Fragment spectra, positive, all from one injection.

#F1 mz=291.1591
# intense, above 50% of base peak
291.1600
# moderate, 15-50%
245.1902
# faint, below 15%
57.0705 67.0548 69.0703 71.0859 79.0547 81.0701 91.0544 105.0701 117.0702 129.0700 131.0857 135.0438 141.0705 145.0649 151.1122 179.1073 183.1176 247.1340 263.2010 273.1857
Ion formula probably C17H23O4+. Estimated probability 0.63. Retention time: 320 s.

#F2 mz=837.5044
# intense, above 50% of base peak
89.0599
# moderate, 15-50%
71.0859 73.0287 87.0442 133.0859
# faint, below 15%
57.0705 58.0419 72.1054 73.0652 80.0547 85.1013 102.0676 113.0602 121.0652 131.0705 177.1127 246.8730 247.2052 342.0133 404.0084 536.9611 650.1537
Low-mass fragments fit 133.0859 C6H13O3+, 89.0599 C4H9O2+, 87.0442 C4H7O2+. Often a marker: 133.0859 (polyethylene glycol unit), 89.0599 (polyethylene glycol unit); isomers are possible. Retention time: 326 s.

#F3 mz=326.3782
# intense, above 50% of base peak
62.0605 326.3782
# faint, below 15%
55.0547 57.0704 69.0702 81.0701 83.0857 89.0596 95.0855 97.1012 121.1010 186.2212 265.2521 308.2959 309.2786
Ion formula probably C22H48N+. This spectrum alone may not be enough to confirm it. Retention time: 369 s.

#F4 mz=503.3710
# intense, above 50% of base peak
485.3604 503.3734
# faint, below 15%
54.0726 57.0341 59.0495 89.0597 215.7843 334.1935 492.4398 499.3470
Precursor loses H2O to 485.3604. Likely formula C29H52O5 ([M+Na]+, ion C29H52NaO5+). A better scan would help confirm this. Estimated probability 0.74. Retention time: 398 s.

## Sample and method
Organism: Homo sapiens
Instrument: Q Exactive
Run details: material: skin swab; extract: ethanol-water (1:1); treatment: bacteriophage therapy with antibiotics; time: day 2; method: C18 reverse phase, positive ESI, Q Exactive; clinical group: Staphylococcus aureus device infection
Study: Bacteriophage
